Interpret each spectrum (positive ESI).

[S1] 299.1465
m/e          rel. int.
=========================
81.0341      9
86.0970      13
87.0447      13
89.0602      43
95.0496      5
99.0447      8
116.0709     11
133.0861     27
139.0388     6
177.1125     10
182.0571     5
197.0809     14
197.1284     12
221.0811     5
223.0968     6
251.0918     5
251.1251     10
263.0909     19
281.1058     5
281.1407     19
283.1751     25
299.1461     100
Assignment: Fragments with one fitting formula: 133.0861 C6H13O3+, 116.0709 C5H10NO2+, 99.0447 C5H7O2+, 95.0496 C6H7O+, 89.0602 C4H9O2+, 87.0447 C4H7O2+, 86.0970 C5H12N+, 81.0341 C5H5O+. Retention 102 s.

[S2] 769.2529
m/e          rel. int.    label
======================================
123.0442     53           C7H7O2+
124.0490     4
139.0389     100          C7H7O3+
140.0425     8
147.0439     16           C9H7O2+
151.0391     3
153.0545     7            C8H9O3+
165.0545     25           C9H9O3+
169.0518     3
181.0518     3
185.0807     64           C9H13O4+
186.0842     6
197.0832     3
207.0648     8            C11H11O4+
209.0837     3
249.0790     3
271.0854     3
273.0796     3
281.1068     3
291.0861     47           C15H15O6+
292.0897     8
397.1462     3
Assignment: Ion formula probably C35H45O19+. Retention 104 s.

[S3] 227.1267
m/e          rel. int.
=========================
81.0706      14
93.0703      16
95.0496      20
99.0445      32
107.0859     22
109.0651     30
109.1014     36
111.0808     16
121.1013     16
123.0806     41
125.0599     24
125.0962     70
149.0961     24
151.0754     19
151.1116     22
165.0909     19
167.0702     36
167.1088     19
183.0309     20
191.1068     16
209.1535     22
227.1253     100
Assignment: Precursor loses 2 H2O to 191.1068. Candidate ion formulas, none certain: C12H19O4+ (score 0.77, explains 86%). Assuming C12H19O4+: peaks explained: 191.1068 C12H15O2+, 167.0702 C9H11O3+, 165.0909 C10H13O2+, 151.1116 C10H15O+, 151.0754 C9H11O2+, 149.0961 C10H13O+, 125.0962 C8H13O+, 125.0599 C7H9O2+, 123.0806 C8H11O+, 121.1013 C9H13+, 111.0808 C7H11O+, 109.1014 C8H13+, 109.0651 C7H9O+, 107.0859 C8H11+, 99.0445 C5H7O2+, 95.0496 C6H7O+, 93.0703 C7H9+, 81.0706 C6H9+. Retention 100 s.

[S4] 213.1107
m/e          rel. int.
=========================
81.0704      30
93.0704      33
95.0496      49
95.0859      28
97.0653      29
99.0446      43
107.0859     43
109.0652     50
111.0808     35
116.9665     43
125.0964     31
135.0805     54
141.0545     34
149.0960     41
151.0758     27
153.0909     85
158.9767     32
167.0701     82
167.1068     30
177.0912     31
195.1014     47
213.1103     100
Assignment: Precursor loses H2O to 195.1014, C2H6O to 167.0701, C2H4O2 to 153.0909, CH2O2 + H2O to 149.0960. Fragments with one fitting formula: 151.0758 C9H11O2+, 135.0805 C9H11O+, 125.0964 C8H13O+, 111.0808 C7H11O+, 109.0652 C7H9O+, 107.0859 C8H11+, 99.0446 C5H7O2+, 97.0653 C6H9O+, 95.0859 C7H11+, 95.0496 C6H7O+, 93.0704 C7H9+, 81.0704 C6H9+. Retention 94 s.

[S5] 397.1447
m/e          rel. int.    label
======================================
85.0290      4            C4H5O2+
86.0977      2
87.0452      3
97.0289      3            C5H5O2+
104.1074     7
115.0394     5            C5H7O3+
123.0454     2
127.0402     2
133.0495     5            C5H9O4+
139.0407     3
145.0514     2
167.0702     54           C9H11O3+
168.0734     3
184.0732     10           C9H12O4+•
185.0422     4            C6H10NaO5+
185.0835     4
234.0859     13           C11H15NaO4+•
235.0935     13           C11H16NaO4+ (loss of C6H10O5)
236.1006     2
313.1112     2
345.1330     5
397.1457     100          C17H26NaO9+ precursor
Assignment: Ion C17H26NaO9+, likely [M+Na]+ of C17H26O9; structure open. Retention 107 s.
Chance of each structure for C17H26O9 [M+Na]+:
Dihydrosyringin, COc1cc(CCCO)cc(OC)c1OC1OC(CO)C(O)C(O)C1O 0.25
something else 0.75

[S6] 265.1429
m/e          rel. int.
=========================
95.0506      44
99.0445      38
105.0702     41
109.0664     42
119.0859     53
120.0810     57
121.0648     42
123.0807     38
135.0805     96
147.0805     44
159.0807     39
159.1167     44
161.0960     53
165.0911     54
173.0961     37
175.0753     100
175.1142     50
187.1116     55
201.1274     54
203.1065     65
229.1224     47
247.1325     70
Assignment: Precursor loses H2O to 247.1325, 2 H2O to 229.1224, CH2O2 + H2O to 201.1274, C6H10O4 to 119.0859. Fragments with one fitting formula: 159.1167 C12H15+, 135.0805 C9H11O+, 123.0807 C8H11O+, 121.0648 C8H9O+, 120.0810 C8H10N+, 119.0859 C9H11+, 105.0702 C8H9+, 99.0445 C5H7O2+. Retention 89 s.

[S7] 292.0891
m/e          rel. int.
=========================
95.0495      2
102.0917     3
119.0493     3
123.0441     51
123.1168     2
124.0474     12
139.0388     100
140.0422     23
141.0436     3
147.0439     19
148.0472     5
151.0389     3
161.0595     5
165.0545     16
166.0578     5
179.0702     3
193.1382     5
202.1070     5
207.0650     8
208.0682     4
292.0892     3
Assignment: Likely epicatechin, Oc1cc(O)c2c(c1)OC(c1ccc(O)c(O)c1)C(O)C2 (C15H14O6, [M+H]+). Class: Flavonoids. The selected precursor is its M+1 isotope peak. Retention 109 s.

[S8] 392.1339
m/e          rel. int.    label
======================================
123.0442     17           C7H7O2+
139.0390     9            C7H7O3+
147.0441     9            C9H7O2+
149.0234     61           C8H5O3+
150.0267     9
151.0390     67           C8H7O3+
152.0425     7
153.0545     3
163.0390     4
165.0546     8            C9H9O3+
167.0336     7            C8H7O4+
167.0705     6            C9H11O3+
181.0495     9            C9H9O4+
193.0494     7            C10H9O4+ (loss of C9H13NO4)
213.0752     4
217.0862     3
285.0754     5            C16H13O5+ (loss of C3H9NO3)
303.0384     3
303.0535     4
303.0862     100          C16H15O6+ (loss of C3H7NO2)
304.0896     22
305.0970     2
Assignment: Ion C19H22NO8+, likely [M+NH4]+ of C19H18O8; structure open. Retention 93 s.

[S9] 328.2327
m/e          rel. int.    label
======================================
87.0445      4
89.0602      82           C4H9O2+
90.0636      4
116.0709     4
133.0860     65           C6H13O3+ (loss of C8H21NO4)
134.0893     5
139.0389     3
177.1120     24           C8H17O4+ (loss of C6H17NO3)
178.1149     2
195.1226     6            C8H19O5+ (loss of C6H15NO2)
200.1027     5
239.1490     4            C10H23O6+ (loss of C4H11NO)
283.1748     100          C12H27O7+ (loss of C2H7N)
284.1782     19
285.1782     2
328.2341     7            C14H34NO7+ precursor
Assignment: [M+NH4]+ of C14H30O7; best candidate, uncertain: CCOCCOCCOCCOCCOCCOCCO. Class: Organooxygen compounds. Retention 97 s.
Chance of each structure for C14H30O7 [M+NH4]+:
CCOCCOCCOCCOCCOCCOCCO 0.62
something else 0.38

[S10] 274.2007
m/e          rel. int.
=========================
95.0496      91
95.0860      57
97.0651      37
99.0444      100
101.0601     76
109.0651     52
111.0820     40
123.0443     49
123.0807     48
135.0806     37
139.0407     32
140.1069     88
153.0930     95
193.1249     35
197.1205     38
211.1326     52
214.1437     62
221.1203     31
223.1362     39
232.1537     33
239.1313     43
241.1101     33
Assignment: Ion formula probably C14H28NO4+. A better scan would help confirm this. Retention 109 s.

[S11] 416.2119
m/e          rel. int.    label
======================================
81.0344      3
85.0290      100          C4H5O2+
86.0330      3
86.0978      7
91.0404      9
97.0288      24           C5H5O2+
99.0450      4            C5H7O2+
109.0299     10
116.0723     7
123.0457     6
127.0391     47           C6H7O3+
139.0402     2
145.0495     90           C6H9O4+
146.0549     6
151.0412     8
163.0601     28           C6H11O5+
164.0662     2
181.0515     3
237.1356     3
303.0863     25
Assignment: Tentatively CCCCOC1OC(CO)C(OC2OC(CO)C(O)C(O)C2O)C(O)C1O or a related isomer (C16H30O11, [M+NH4]+). Retention 89 s.
Chance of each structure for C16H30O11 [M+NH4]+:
CCCCOC1OC(CO)C(OC2OC(CO)C(O)C(O)C2O)C(O)C1O 0.34
something else 0.66

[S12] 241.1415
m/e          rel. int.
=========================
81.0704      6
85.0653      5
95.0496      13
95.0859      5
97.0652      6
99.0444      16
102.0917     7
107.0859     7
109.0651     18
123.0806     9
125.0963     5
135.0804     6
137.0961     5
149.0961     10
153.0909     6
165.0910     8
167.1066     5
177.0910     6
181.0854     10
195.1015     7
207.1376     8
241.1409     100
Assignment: Fragments with one fitting formula: 149.0961 C10H13O+, 137.0961 C9H13O+, 135.0804 C9H11O+, 102.0917 C5H12NO+, 85.0653 C5H9O+. Retention 103 s.

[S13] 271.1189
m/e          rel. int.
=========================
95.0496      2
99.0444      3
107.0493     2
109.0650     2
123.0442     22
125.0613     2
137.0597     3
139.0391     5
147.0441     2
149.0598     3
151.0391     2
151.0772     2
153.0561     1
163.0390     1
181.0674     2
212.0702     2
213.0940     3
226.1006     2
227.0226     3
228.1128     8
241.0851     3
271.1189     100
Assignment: Precursor loses HNCO to 228.1128. Candidate ion formulas, none certain: C14H15N4O2+ (score 0.60, explains 60%). The first would be C14H14N4O2 as [M+H]+. Assuming C14H15N4O2+: fragment formulas: 228.1128 C13H14N3O+, 212.0702 C13H10NO2+, 149.0598 C9H9O2+, 147.0441 C9H7O2+, 137.0597 C8H9O2+, 123.0442 C7H7O2+, 109.0650 C7H9O+, 107.0493 C7H7O+, 99.0444 C5H7O2+, 95.0496 C6H7O+. Retention 99 s.

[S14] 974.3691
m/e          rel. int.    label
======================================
97.0288      3
115.0392     5            C5H7O3+
133.0495     3
153.0544     10           C8H9O3+
167.0699     3
170.0571     4
185.0807     100          C9H13O4+
186.0841     9
194.0573     4
197.0807     4            C10H13O4+
209.0806     13           C11H13O4+
227.0911     9            C11H15O5+
251.0909     4
263.0912     5            C14H15O5+
281.1018     10           C14H17O6+
299.1124     3
311.1130     2
317.1223     3
347.1331     5            C15H23O9+
498.1487     4
Assignment: Ion formula probably C40H64NO26+. Retention 108 s.

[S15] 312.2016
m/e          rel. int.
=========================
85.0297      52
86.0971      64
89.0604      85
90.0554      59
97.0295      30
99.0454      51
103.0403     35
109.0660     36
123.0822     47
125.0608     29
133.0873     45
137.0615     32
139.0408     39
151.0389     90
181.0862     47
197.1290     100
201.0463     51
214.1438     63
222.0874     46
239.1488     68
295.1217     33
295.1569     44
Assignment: Ion formula C13H30NO7+; adduct and structure open. A better scan would help confirm this. Retention 104 s.

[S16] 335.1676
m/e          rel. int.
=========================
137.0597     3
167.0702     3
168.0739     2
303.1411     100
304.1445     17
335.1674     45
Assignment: Precursor loses CH4O to 303.1411. Candidate ion formulas, none certain: C19H27O3S+ (score 0.36, explains 67%). Retention 103 s.

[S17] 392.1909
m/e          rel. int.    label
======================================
85.0290      3
107.0495     12           C7H7O+
135.0805     6            C9H11O+
149.0233     37           C8H5O3+
150.0266     6
163.0753     38           C10H11O2+
164.0786     5
167.0342     4
167.0702     68           C9H11O3+
168.0736     8
185.0809     4            C9H13O4+
195.1015     38           C11H15O3+ (loss of C6H15NO6)
196.1049     6
213.1120     100          C11H17O4+ (loss of C6H13NO5)
214.1154     15
231.0654     2
Assignment: Tentatively Dihydrosyringin, COc1cc(CCCO)cc(OC)c1OC1OC(CO)C(O)C(O)C1O or a related isomer (C17H26O9, [M+NH4]+). Class: Organooxygen compounds. Retention 107 s.
Chance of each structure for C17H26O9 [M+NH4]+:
Dihydrosyringin, COc1cc(CCCO)cc(OC)c1OC1OC(CO)C(O)C(O)C1O 0.62
something else 0.38

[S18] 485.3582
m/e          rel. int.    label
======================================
81.0704      2
84.0813      5            C5H10N+ tetrahydropyridinium (piperidine type)
102.0917     100          C5H12NO+
103.0949     6
123.1170     9            C9H15+
128.1070     6            C7H14NO+
184.1695     5            C11H22NO+ (piece *C1CC(C)(C)N(CCO)C(C)(C)C1)
302.1958     14           C15H28NO5+ (piece *OC(=O)CCC(=O)OC1CC(C)(C)N(CCO)C(C)(C)C1)
303.1995     3
485.3582     71           C26H49N2O6+ precursor
Assignment: Likely CC1(C)CC(OC(=O)CCC(=O)OC2CC(C)(C)N(CCO)C(C)(C)C2)CC(C)(C)N1CCO (C26H48N2O6, [M+H]+). Class: Piperidines. Retention 93 s.
Chance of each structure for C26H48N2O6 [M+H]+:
CC1(C)CC(OC(=O)CCC(=O)OC2CC(C)(C)N(CCO)C(C)(C)C2)CC(C)(C)N1CCO 0.72
CCON1C(C)(C)CC(OC(=O)CCC(=O)OC2CC(C)(C)N(OCC)C(C)(C)C2)CC1(C)C 0.04
something else 0.24

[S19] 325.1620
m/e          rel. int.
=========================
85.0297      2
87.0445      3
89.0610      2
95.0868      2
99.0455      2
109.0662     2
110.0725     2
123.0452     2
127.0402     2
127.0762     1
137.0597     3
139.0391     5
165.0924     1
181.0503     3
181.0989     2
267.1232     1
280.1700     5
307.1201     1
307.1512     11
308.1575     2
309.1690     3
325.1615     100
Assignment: Ion C15H26NaO6+, likely [M+Na]+ of C15H26O6; structure open. Retention 104 s.

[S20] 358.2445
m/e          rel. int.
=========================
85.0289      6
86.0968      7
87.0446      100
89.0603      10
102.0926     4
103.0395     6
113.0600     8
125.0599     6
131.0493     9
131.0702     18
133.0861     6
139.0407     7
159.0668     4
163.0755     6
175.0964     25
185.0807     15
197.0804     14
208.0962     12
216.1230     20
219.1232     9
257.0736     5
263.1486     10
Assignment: Fragments with one fitting formula: 133.0861 C6H13O3+, 131.0702 C6H11O3+, 125.0599 C7H9O2+, 113.0600 C6H9O2+, 103.0395 C4H7O3+, 89.0603 C4H9O2+, 87.0446 C4H7O2+, 86.0968 C5H12N+, 85.0289 C4H5O2+. Retention 105 s.

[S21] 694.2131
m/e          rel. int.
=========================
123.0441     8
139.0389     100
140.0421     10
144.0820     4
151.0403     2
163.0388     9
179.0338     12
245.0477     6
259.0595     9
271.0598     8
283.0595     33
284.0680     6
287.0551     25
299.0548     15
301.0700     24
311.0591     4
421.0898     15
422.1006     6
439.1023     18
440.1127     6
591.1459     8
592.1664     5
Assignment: Fragments with one fitting formula: 139.0389 C7H7O3+, 123.0441 C7H7O2+. Retention 99 s.

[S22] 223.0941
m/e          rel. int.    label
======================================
93.0703      2            C7H9+ (loss of C3H7NaO4)
95.0497      3            C6H7O+ (loss of C4H9NaO3)
95.0859      2            C7H11+ (loss of C3H5NaO4)
99.0445      4            C5H7O2+ (loss of C5H9NaO2)
107.0858     3            C8H11+ (loss of C2H5NaO4)
109.0650     3            C7H9O+ (loss of C3H7NaO3)
111.0807     3            C7H11O+ (loss of C3H5NaO3)
115.0392     3            C5H7O3+ (loss of C5H9NaO)
119.0857     2            C9H11+ (loss of CH5NaO4)
121.0649     2            C8H9O+ (loss of C2H7NaO3)
121.1013     3            C9H13+ (loss of CH3NaO4)
123.0806     3            C8H11O+ (loss of C2H5NaO3)
135.0802     2            C9H11O+ (loss of CH5NaO3)
147.0805     2            C10H11O+ (loss of H5NaO3)
149.0961     4            C10H13O+ (loss of H3NaO3)
161.0957     3
165.0907     3            C10H13O2+ (loss of H3NaO2)
177.0910     2
205.0845     3            C10H14NaO3+ (loss of H2O)
207.1000     4
207.1380     4
223.0941     100          C10H16NaO4+ precursor
Assignment: Ion C10H16NaO4+, likely [M+Na]+ of C10H16O4; structure open. Retention 96 s.

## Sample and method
Source given for the study: environmental samples
Acquired on: Q-Exactive
Preparation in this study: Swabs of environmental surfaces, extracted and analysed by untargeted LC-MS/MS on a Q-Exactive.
Material: environmental swab
Setting: human habitat
Project: MS Human Habitat Group 2
